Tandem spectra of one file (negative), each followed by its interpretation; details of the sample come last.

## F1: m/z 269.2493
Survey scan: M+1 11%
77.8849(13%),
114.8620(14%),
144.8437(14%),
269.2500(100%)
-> Composition C17H33O2-; not identified further. Elutes at 2.7 min. CE 40.

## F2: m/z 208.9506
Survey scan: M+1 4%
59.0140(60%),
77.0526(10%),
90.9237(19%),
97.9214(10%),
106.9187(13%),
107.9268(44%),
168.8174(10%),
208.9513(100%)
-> Reads as inorganic or metal-containing ion. Elutes at 2.7 min. CE 40.

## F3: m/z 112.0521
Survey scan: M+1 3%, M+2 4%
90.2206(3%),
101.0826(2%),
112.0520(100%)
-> Composition C4H6N3O-; not identified further. A better scan would help confirm this. Elutes at 2.4 min. CE 40.

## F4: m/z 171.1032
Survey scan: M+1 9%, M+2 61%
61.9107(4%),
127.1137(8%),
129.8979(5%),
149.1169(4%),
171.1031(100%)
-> Composition C9H15O3-; not identified further. Elutes at 2.8 min. CE 40.

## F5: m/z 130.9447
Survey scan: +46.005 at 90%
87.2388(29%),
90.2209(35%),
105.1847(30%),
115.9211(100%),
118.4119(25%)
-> Reads as inorganic or metal-containing ion. A better scan would help confirm this. Elutes at 2.8 min. CE 40.

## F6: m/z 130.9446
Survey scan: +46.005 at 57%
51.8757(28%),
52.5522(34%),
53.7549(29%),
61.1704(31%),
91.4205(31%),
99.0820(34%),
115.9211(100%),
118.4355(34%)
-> Reads as inorganic or metal-containing ion. A better scan would help confirm this. Elutes at 2.6 min. CE 40.

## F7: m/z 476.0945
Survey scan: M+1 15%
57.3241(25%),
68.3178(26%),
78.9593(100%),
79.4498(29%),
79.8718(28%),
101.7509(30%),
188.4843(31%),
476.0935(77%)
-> Reads as inorganic or metal-containing ion. A better scan would help confirm this. Elutes at 2.5 min. CE 40.

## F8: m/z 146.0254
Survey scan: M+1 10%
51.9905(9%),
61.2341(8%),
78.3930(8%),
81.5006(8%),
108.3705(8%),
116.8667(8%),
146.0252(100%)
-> Ion formula probably C8H4NO2-. A better scan would help confirm this. Elutes at 2.7 min. CE 40.

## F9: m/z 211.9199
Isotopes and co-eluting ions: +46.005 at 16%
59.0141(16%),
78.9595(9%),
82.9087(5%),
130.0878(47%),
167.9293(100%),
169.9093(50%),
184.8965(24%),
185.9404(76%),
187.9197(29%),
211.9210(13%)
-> Reads as inorganic or metal-containing ion. Elutes at 2.4 min. CE 40.

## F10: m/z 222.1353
59.0141(100%) C2H3O2-,
169.9201(7%),
176.9508(8%),
177.9683(62%)
-> Ion formula probably C9H20NO5-. The spectrum may be mixed. Elutes at 2.4 min. CE 40.

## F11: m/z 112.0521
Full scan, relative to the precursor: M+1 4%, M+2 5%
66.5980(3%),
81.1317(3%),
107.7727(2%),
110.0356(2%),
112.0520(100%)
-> Composition C4H6N3O-; not identified further. A better scan would help confirm this. Elutes at 2.6 min. CE 40.

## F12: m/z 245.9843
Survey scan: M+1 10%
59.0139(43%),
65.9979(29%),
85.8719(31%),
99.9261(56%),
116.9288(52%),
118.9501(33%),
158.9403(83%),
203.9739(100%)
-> Reads as inorganic or metal-containing ion. Elutes at 2.6 min. CE 40.

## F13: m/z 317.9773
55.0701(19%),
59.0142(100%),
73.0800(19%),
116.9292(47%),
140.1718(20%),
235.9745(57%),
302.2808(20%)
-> Reads as salt cluster ion (C6H11NO8PNaK-). Elutes at 2.6 min. CE 40.

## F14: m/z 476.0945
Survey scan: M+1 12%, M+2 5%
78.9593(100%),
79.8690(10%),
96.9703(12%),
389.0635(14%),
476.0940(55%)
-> Reads as inorganic or metal-containing ion. Elutes at 2.7 min. CE 40.

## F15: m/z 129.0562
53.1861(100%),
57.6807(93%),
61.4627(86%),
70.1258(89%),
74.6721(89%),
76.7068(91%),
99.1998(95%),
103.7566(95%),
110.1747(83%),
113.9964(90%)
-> Composition C6H9O3-; not identified further. A better scan would help confirm this. Much of the strong signal is not assigned to this ion. The spectrum may be mixed. Elutes at 2.7 min. CE 40.

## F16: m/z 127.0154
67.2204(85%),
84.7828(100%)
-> Ion formula probably C4H3N2O3-. A better scan would help confirm this. Elutes at 2.5 min. CE 40.

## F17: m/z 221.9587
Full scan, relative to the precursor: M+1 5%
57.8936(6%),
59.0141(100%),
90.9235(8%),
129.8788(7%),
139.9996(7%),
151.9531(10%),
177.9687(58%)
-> Neutral losses: CO2 to 177.9687. Elutes at 2.4 min. CE 40.

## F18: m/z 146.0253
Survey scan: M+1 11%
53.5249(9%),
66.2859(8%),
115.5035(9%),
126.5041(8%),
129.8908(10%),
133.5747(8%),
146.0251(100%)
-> Composition C8H4NO2-; not identified further. A better scan would help confirm this. Elutes at 2.4 min. CE 40.

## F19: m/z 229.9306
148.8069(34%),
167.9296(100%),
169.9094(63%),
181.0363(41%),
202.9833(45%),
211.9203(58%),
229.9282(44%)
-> Reads as inorganic or metal-containing ion. A better scan would help confirm this. Elutes at 2.5 min. CE 40.

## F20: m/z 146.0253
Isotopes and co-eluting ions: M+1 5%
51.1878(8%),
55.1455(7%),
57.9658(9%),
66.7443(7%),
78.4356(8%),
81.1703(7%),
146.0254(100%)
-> Composition C8H4NO2-; not identified further. A better scan would help confirm this. Elutes at 2.6 min. CE 40.

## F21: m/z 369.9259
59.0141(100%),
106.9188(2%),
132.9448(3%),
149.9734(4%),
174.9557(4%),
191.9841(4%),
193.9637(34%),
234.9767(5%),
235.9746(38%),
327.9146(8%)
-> Reads as inorganic or metal-containing ion. Elutes at 2.6 min. CE 40.

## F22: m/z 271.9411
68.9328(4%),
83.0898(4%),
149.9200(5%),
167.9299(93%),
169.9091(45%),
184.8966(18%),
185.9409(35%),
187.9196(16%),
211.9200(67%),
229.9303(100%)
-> Reads as inorganic or metal-containing ion. Elutes at 2.5 min. CE 40.

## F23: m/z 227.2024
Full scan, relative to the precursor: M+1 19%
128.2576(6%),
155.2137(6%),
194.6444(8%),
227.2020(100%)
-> Ion formula probably C14H27O2-. A better scan would help confirm this. Elutes at 2.4 min. CE 40.

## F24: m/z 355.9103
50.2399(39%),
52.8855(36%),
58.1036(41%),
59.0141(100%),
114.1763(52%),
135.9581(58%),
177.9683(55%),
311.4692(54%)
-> Reads as inorganic or metal-containing ion. A better scan would help confirm this. Elutes at 2.7 min. CE 40.

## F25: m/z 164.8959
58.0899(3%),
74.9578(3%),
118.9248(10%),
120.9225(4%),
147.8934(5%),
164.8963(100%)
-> Reads as inorganic or metal-containing ion. Elutes at 2.4 min. CE 40.

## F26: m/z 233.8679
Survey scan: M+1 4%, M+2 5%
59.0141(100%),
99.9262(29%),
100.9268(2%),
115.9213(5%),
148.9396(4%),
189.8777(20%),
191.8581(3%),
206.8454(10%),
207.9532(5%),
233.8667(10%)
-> Reads as inorganic or metal-containing ion. Elutes at 2.5 min. CE 40.

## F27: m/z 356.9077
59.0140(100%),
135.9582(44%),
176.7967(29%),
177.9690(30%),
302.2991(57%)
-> Reads as inorganic or metal-containing ion. A better scan would help confirm this. Elutes at 2.4 min. CE 40.

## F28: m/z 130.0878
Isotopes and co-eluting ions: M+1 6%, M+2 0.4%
82.0661(1%) C5H8N- (loss of CH4O2),
84.0821(1%) C5H10N- (loss of CH2O2),
113.0609(1%) C6H9O2- (loss of NH3),
115.9212(2%),
130.0878(100%) C6H12NO2- (precursor)
-> Composition C6H12NO2-; not identified further. Elutes at 2.4 min. CE 40.

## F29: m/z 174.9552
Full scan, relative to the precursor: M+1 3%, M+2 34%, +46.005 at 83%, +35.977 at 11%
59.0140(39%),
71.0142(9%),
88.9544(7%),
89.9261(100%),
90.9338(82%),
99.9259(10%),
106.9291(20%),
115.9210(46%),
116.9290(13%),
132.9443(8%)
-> Reads as inorganic or metal-containing ion. Elutes at 2.8 min. CE 40.

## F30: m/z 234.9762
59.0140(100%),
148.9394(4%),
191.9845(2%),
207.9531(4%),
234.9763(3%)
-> Ranked ion formulas (unconfirmed): C6H4ClN2O6-, score 0.10. Elutes at 2.6 min. CE 40.

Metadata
Source: Mus musculus
MS platform: Thermo Q Exactive HF hybrid Orbitrap
Preparation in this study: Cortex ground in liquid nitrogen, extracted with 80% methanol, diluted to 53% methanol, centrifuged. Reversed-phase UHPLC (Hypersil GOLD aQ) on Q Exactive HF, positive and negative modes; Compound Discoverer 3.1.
Material: anterior cingulate cortex
Genotype: FMR1 knockout
Sample metadata: sample source: Anterior Cingulate Cortex; chromatography: Reversed phase; Thermo Hypersil GOLD aQ (100 x 2.1mm,1.9um); treatment: KO
Project: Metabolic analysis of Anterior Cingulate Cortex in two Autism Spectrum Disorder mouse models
